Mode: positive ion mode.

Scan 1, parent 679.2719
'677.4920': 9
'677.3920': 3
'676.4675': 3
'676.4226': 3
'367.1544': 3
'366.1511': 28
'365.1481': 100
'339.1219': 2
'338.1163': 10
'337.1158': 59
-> Candidate ion formulas, none certain: C37H43O12+ (score 0.08, explains 70%). Retention time: 491 s.

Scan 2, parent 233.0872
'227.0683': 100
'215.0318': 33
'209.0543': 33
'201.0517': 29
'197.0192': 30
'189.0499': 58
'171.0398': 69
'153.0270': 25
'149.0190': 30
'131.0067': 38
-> Unassigned. Retention time: 366 s.

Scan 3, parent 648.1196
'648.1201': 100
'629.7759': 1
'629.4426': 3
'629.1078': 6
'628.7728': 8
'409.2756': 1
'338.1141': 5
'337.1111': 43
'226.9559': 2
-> Candidate ion formulas, none certain: C28H26NO17+ (score 0.23, explains 58%). Retention time: 653 s.

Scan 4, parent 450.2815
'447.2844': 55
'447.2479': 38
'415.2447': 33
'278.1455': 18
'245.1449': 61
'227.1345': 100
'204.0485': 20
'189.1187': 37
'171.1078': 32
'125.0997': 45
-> Mass differences fit H2O + NH3 to 415.2447. Retention time: 293 s.

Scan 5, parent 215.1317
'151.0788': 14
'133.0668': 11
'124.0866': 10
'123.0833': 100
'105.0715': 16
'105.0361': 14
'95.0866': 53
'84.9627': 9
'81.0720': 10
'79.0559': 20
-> By mass alone: 95.0866 C7H11+, 79.0559 C6H7+. Retention time: 239 s.

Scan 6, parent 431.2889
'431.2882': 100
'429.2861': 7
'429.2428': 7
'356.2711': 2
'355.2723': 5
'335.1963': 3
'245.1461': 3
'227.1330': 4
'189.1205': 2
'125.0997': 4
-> Unassigned. Retention time: 311 s.

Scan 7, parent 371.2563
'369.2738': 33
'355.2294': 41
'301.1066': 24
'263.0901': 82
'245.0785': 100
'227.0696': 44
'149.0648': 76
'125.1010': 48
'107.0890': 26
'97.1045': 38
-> Unknown. Retention time: 369 s.

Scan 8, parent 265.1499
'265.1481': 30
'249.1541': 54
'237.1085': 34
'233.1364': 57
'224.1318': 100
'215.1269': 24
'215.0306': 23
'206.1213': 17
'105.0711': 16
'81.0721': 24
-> Unassigned. Retention time: 310 s.

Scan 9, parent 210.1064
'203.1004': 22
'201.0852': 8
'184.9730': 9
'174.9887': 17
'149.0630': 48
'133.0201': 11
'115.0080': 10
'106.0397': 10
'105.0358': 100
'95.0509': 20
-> No confident match or formula. Retention time: 254 s.

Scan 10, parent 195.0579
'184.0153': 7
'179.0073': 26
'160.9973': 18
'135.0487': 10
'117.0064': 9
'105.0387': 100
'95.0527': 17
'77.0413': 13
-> Candidate ion formulas, none certain: C9H11N2OS+ (score 0.12, explains 38%). Retention time: 357 s.

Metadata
Species: Homo sapiens
Acquired on: impact
Study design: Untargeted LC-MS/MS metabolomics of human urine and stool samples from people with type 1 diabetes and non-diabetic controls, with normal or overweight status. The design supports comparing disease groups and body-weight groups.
Material: Urine
Method: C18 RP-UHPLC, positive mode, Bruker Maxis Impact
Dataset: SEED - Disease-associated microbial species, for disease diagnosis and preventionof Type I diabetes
